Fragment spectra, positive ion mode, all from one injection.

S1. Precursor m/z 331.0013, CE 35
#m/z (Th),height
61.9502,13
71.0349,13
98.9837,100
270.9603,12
Reads as inorganic or metal-containing ion. Observed at 699 s.

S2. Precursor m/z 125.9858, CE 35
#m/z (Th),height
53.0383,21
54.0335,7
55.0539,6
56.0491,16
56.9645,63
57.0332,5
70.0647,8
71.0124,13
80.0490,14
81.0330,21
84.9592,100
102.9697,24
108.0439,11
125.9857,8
Likely calcium adduct ion: CaC3H4NO2+. The spectrum may be mixed. Observed at 700 s.

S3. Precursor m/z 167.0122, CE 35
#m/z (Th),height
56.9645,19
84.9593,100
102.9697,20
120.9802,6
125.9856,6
Reads as inorganic or metal-containing ion. Observed at 700 s.

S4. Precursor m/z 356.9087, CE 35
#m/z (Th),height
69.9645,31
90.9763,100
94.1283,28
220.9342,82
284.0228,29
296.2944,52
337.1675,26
Reads as inorganic or metal-containing ion. This scan alone may not settle the call. Observed at 700 s.

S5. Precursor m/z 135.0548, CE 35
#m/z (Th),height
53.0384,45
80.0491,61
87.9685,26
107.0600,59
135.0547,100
Likely formula C7H6N2O ([M+H]+, ion C7H7N2O+). Observed at 700 s.
Assigned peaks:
53.0384: C4H5+ (loss of C3H2N2O)
80.0491: C5H6N+ (loss of C2HNO)
107.0600: C6H7N2+ (loss of CO)
135.0547: C7H7N2O+ (precursor)
Possible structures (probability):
5H-pyrazolo[1,5-a]pyridin-4-one, O=C1CC=Cn2nccc21 as [M+H]+: 0.10
3,5-diaminobenzoic acid, Nc1cc(N)cc(C(=O)O)c1 as [M+H-H2O]+: 0.06
2-(4-formyl-1H-pyrrol-2-yl)acetonitrile, N#CCc1cc(C=O)c[nH]1 as [M+H]+: 0.04
not listed: 0.80

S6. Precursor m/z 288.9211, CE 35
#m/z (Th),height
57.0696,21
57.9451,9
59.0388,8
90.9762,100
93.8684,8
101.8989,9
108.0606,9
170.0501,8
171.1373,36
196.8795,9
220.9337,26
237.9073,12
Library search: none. Formula: undetermined. Observed at 700 s.

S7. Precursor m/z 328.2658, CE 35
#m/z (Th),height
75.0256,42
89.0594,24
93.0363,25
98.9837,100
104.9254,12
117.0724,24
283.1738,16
Tentative composition C19H38NOS+. This ion alone may not settle the call. Much of the strong signal is not assigned to this ion. The spectrum may be mixed. Observed at 700 s.

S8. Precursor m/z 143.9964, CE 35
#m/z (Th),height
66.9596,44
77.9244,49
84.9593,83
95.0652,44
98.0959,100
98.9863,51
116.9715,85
Reads as inorganic or metal-containing ion. Observed at 701 s.

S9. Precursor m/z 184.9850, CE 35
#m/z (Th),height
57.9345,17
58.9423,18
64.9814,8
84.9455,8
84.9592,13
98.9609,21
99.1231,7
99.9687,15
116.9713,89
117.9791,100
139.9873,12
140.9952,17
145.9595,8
Reads as inorganic or metal-containing ion. Observed at 701 s.

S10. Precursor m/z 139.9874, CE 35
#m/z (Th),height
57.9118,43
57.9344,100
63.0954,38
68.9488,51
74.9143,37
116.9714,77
Reads as inorganic or metal-containing ion. Observed at 701 s.

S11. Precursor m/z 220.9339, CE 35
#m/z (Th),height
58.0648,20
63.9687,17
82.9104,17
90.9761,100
Reads as inorganic or metal-containing ion. Observed at 701 s.

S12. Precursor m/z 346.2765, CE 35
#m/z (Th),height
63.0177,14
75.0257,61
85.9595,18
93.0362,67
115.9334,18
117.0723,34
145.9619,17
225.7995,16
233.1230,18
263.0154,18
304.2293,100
Tentative composition C19H40NO2S+. This scan alone may not settle the call. Observed at 702 s.
Assigned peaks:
75.0257: C3H7S+
93.0362: C3H9OS+
117.0723: C6H13S+
304.2293: C16H34NO2S+ (loss of C3H6)

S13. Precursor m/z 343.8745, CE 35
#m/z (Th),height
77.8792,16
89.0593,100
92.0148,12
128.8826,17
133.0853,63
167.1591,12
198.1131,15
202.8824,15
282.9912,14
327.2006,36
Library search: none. Formula: undetermined. The spectrum may be mixed. Observed at 702 s.

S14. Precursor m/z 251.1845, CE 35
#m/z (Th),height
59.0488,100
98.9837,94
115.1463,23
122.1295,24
Tentative composition C12H27O5+. Much of the strong signal is not assigned to this ion. The spectrum may be mixed. Observed at 702 s.

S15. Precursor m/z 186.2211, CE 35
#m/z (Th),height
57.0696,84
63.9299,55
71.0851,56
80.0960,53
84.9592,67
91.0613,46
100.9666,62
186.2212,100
Composition C12H28N+; not identified further. Much of the strong signal is not assigned to this ion. Observed at 702 s.

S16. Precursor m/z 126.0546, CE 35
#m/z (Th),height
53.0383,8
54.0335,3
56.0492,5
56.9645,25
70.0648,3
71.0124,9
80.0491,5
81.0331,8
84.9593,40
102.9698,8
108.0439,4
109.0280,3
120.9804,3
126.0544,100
Likely formula C6H7NO2 ([M+H]+, ion C6H8NO2+). Observed at 702 s.

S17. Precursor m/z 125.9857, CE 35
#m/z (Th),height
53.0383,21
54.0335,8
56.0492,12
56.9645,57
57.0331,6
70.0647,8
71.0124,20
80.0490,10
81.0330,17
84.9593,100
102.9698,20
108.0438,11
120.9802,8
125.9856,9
Likely calcium adduct ion: CaC3H4NO2+. The spectrum may be mixed. Observed at 703 s.

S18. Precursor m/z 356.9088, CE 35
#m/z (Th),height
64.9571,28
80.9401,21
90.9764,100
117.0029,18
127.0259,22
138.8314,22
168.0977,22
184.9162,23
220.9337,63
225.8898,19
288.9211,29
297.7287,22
Reads as inorganic or metal-containing ion. Observed at 703 s.

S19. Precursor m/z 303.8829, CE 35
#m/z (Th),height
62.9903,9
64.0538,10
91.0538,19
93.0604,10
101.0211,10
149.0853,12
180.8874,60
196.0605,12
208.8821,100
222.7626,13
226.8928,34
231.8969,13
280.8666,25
Reads as inorganic or metal-containing ion. Observed at 703 s.

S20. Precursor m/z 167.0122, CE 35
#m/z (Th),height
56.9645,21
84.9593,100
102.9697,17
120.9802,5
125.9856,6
Likely calcium adduct ion: CaC5H7N2O2+. Observed at 703 s.

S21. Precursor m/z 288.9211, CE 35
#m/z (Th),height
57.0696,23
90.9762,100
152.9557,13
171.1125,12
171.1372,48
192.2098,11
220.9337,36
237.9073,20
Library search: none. Formula: undetermined. Observed at 704 s.

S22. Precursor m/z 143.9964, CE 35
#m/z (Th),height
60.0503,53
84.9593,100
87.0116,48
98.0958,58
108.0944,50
Reads as inorganic or metal-containing ion. This scan alone may not settle the call. Observed at 704 s.

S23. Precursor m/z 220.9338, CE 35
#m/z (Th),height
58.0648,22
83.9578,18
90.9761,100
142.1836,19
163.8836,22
Reads as inorganic or metal-containing ion. Observed at 704 s.

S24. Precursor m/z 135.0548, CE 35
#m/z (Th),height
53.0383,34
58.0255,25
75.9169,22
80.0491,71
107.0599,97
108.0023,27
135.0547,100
Likely formula C7H6N2O ([M+H]+, ion C7H7N2O+). Observed at 704 s.
Assigned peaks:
53.0383: C4H5+ (loss of C3H2N2O)
80.0491: C5H6N+ (loss of C2HNO)
107.0599: C6H7N2+ (loss of CO)
135.0547: C7H7N2O+ (precursor)

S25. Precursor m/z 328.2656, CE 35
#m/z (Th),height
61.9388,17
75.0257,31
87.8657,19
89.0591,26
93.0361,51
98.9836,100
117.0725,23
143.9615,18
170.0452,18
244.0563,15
Tentative composition C19H38NOS+. This ion alone may not settle the call. Much of the strong signal is not assigned to this ion. The spectrum may be mixed. Observed at 704 s.

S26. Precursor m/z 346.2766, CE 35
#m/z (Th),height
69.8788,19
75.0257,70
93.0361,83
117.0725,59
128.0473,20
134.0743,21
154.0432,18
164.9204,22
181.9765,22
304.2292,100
Tentative composition C19H40NO2S+. This scan alone may not settle the call. Observed at 705 s.
Assigned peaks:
75.0257: C3H7S+
93.0361: C3H9OS+
117.0725: C6H13S+
304.2292: C16H34NO2S+ (loss of C3H6)

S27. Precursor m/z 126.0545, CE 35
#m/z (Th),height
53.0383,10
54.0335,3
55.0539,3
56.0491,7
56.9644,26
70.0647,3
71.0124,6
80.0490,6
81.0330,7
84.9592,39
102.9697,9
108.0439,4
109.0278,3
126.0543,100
Likely formula C6H7NO2 ([M+H]+, ion C6H8NO2+). Observed at 705 s.

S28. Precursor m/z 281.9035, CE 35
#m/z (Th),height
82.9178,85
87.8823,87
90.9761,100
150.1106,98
Reads as inorganic or metal-containing ion. Observed at 706 s.

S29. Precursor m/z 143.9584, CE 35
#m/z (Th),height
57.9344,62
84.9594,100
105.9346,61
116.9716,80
Reads as inorganic or metal-containing ion. The spectrum may be mixed. Observed at 706 s.

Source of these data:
Sample origin: Homo sapiens
MS platform: Obitrap ID-X Tribrid
Study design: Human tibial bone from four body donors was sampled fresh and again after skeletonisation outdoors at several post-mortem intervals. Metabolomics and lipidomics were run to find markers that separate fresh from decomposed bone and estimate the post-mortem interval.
Time: 219 days post-mortem
Decomposition stage: Skeletonised
Method: HILIC, positive ESI, metabolomics
Material: tibial bone
Clinical group: deceased body donor
Project: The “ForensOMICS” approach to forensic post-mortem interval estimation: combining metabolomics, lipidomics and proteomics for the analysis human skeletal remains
